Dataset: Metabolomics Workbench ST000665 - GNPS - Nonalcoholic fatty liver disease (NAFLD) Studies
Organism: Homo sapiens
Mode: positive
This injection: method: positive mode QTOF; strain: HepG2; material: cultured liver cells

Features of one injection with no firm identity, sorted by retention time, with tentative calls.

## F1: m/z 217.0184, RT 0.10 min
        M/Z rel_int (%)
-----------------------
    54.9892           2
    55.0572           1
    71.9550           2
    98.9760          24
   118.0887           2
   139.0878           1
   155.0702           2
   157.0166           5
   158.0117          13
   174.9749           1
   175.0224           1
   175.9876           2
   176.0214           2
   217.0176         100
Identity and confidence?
Reads as iron adduct ion (FeC10H11NO+). (p = 0.55)

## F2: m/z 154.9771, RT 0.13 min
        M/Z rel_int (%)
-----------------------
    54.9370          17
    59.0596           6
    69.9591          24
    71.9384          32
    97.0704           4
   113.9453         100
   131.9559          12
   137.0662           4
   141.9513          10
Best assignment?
Likely inorganic or metal-containing ion. (p = 0.80)

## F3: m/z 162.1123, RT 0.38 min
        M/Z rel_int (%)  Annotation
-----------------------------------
    57.0349           2
    58.0676           6
    58.9961           2
    59.0734           1
    60.0828           9
    61.0308           1
    85.0287           9 C4H5O2+ loss of C3H11NO
    86.9888           1
   102.0925          13 C5H12NO+ loss of C2H4O2
   103.0385          13 C4H7O3+ loss of C3H9N
   116.0534           1
   120.9661           6
   145.0338           2
   162.1118         100 C7H16NO3+ (precursor)
What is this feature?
Tentative composition C7H16NO3+. This scan alone may not settle the call. (p = 0.89)

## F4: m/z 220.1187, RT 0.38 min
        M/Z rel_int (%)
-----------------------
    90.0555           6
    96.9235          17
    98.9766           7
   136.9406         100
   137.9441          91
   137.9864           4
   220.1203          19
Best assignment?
The ion is C9H18NO5+. Some main peaks are unassigned, so the spectrum may be mixed.

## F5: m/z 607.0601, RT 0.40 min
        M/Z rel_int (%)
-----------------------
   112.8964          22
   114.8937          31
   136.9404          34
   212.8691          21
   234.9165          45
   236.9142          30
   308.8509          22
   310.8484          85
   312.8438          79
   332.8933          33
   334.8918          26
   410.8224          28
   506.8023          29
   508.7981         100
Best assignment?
Likely inorganic or metal-containing ion. (p = 0.80)

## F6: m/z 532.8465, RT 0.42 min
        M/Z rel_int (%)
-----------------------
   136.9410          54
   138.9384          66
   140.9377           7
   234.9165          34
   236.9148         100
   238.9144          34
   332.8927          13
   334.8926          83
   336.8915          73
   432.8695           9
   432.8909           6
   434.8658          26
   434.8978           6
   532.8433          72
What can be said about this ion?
Likely inorganic or metal-containing ion. (p = 0.80)

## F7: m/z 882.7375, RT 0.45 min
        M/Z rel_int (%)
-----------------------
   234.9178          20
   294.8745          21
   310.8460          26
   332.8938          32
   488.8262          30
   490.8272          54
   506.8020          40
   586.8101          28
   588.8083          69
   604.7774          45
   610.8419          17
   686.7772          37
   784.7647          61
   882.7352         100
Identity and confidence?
Mass differences fit H3PO4 to 784.7647.

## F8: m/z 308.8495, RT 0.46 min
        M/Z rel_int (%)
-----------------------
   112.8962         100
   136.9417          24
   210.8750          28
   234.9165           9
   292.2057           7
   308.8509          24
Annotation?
Likely inorganic or metal-containing ion. (p = 0.80)

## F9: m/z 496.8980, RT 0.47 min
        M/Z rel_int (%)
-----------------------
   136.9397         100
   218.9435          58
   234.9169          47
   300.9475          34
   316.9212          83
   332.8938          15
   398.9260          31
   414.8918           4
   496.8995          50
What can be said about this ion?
Likely inorganic or metal-containing ion. (p = 0.80)

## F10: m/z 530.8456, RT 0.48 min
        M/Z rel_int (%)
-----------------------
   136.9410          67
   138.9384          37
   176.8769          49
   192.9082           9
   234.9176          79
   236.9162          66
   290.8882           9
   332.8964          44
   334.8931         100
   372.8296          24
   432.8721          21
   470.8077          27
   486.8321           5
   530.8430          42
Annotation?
Likely inorganic or metal-containing ion. (p = 0.80)

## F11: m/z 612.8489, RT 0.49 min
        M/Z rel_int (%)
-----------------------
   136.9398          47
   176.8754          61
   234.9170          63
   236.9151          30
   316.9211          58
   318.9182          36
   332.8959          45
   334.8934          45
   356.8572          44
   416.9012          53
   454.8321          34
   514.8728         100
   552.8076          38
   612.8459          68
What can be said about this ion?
Likely inorganic or metal-containing ion. (p = 0.80)

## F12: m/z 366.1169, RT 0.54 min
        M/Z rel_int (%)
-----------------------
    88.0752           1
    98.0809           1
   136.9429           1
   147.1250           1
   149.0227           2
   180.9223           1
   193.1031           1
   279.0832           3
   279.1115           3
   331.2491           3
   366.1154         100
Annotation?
Small ions: 147.1250 C5H15N4O+, 88.0752 C4H10NO+.

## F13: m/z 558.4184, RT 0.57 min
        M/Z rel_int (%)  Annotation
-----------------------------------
    59.0519           6
   117.0918           8  C6H13O2+
   175.1329          11  C9H19O3+
   233.1747           8 C12H25O4+
   291.2173           6 C15H31O5+
   349.2582           3
   541.3938          47 C27H57O10+ loss of NH3
   558.4213         100 C27H60NO10+ (precursor)
What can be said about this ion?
[M+NH4]+ of C27H56O10; best candidate, uncertain: PPG (9), CC(O)COC(C)COC(C)COC(C)COC(C)COC(C)COC(C)COC(C)COC(C)CO. (p = 0.67).
Candidates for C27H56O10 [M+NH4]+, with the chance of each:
  PPG (9), CC(O)COC(C)COC(C)COC(C)COC(C)COC(C)COC(C)COC(C)COC(C)CO, p=0.67
  other, p=0.33

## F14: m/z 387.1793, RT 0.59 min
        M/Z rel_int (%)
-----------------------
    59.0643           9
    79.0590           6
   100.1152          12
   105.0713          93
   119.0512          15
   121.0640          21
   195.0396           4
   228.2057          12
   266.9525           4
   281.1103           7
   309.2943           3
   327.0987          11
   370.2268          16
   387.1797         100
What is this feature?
The ion is C22H27O6+. This scan alone may not settle the call.

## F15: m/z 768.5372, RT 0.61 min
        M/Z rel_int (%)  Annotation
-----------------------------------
   376.2599         100 C21H34N3O3+
   393.2865          69 C21H37N4O3+
   751.5117          14 C42H67N6O6+ loss of NH3
   768.5370          16 C42H70N7O6+ (precursor)
Annotation?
Tentative composition C42H70N7O6+. Another ion of the same compound would help confirm this. (p = 0.65)

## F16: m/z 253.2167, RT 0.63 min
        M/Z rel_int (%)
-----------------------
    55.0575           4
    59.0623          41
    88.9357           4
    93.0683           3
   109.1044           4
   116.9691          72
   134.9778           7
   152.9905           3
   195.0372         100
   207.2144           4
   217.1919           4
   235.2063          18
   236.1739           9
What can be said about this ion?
Tentative composition C16H29O2+. Another ion of the same compound would help confirm this. Some main peaks are unassigned, so the spectrum may be mixed.

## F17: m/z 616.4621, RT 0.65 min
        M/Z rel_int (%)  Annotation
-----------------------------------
    59.0519           4
   117.0919           6  C6H13O2+
   175.1333          10  C9H19O3+
   233.1755           7 C12H25O4+
   291.2172           4 C15H31O5+
   349.2610           3
   407.3040           1
   599.4370          37 C30H63O11+ loss of NH3
   616.4621         100 C30H66NO11+ (precursor)
Annotation?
[M+NH4]+ of C30H62O11; best candidate, uncertain: PPG (10), CC(O)COC(C)COC(C)COC(C)COC(C)COC(C)COC(C)COC(C)COC(C)COC(C)CO. Likely class: Organooxygen compounds. (p = 0.67).
Candidates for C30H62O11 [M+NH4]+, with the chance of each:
  PPG (10), CC(O)COC(C)COC(C)COC(C)COC(C)COC(C)COC(C)COC(C)COC(C)COC(C)CO, p=0.67
  CC(O)COC(C)COC(C)COC(C)COC(C)COCC(C)OCC(C)OCC(C)OCC(C)OCC(C)O, p=0.11
  other, p=0.22

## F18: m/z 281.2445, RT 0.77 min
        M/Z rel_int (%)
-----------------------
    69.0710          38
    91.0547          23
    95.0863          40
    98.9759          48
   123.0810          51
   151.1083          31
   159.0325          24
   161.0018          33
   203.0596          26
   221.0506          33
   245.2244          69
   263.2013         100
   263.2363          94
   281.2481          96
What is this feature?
Mass differences fit 2 H2O to 245.2244. Small ions: 69.0710 C5H9+.

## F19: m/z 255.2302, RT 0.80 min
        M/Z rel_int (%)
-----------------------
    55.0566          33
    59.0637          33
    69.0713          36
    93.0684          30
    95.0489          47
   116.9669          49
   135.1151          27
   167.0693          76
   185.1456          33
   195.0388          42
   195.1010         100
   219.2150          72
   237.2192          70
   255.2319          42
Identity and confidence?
The ion is C16H31O2+. This scan alone may not settle the call. Some main peaks are unassigned, so the spectrum may be mixed.

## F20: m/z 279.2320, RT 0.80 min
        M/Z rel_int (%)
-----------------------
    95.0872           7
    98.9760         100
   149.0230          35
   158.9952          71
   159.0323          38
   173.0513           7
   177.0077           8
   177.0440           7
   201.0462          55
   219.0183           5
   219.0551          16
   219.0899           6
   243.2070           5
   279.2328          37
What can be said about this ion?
Tentative composition C18H31O2+. May be an in-source fragment. Some main peaks are unassigned, so the spectrum may be mixed.

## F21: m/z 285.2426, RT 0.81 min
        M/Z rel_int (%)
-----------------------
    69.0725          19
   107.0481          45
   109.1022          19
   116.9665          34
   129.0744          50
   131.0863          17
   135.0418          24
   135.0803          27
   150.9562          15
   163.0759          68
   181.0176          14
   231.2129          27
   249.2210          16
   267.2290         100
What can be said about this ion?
Tentative composition C17H33O3+.

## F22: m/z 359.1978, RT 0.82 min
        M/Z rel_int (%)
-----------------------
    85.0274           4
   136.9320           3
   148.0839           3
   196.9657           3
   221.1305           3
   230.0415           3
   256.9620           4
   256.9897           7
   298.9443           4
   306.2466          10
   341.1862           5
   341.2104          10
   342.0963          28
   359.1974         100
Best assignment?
Mass differences fit H2O to 341.1862.

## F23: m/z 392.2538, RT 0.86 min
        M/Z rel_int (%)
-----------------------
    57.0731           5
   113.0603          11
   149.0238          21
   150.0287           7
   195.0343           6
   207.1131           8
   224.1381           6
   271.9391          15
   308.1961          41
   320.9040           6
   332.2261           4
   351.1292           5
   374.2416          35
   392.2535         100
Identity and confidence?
The ion is C21H34N3O4+. This scan alone may not settle the call.

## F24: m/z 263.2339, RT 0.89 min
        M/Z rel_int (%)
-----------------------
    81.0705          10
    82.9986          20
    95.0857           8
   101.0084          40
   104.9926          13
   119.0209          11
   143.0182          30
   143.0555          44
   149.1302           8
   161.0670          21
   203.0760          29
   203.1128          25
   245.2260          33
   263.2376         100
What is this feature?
No confident match or formula.

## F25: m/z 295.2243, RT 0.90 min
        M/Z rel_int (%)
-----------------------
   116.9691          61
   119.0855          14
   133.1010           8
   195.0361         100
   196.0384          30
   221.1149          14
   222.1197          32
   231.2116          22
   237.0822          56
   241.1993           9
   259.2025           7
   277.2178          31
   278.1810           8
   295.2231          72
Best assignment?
The ion is C16H32NaO3+. Another ion of the same compound would help confirm this. Some main peaks are unassigned, so the spectrum may be mixed.

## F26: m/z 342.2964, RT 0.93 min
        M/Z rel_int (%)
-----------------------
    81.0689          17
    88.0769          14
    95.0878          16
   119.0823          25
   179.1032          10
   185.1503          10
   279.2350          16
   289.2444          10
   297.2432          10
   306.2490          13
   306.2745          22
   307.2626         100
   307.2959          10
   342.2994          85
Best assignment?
Mass differences fit 2 H2O to 306.2745. Small ions: 88.0769 C4H10NO+.

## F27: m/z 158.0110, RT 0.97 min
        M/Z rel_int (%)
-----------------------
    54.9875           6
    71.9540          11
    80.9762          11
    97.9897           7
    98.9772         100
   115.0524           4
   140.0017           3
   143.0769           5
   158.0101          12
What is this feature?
Likely inorganic or metal-containing ion. (p = 0.80)

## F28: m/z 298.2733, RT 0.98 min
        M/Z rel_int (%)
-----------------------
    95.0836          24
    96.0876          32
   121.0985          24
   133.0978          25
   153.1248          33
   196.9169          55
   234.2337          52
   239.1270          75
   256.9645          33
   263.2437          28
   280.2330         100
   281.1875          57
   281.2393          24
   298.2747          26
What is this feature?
The ion is C18H36NO2+. Some main peaks are unassigned, so the spectrum may be mixed.

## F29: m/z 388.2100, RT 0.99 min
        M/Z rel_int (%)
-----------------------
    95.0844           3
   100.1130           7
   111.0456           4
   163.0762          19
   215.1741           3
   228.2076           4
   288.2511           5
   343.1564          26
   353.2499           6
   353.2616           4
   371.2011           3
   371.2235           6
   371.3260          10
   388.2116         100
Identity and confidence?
Small ions: 100.1130 C6H14N+.
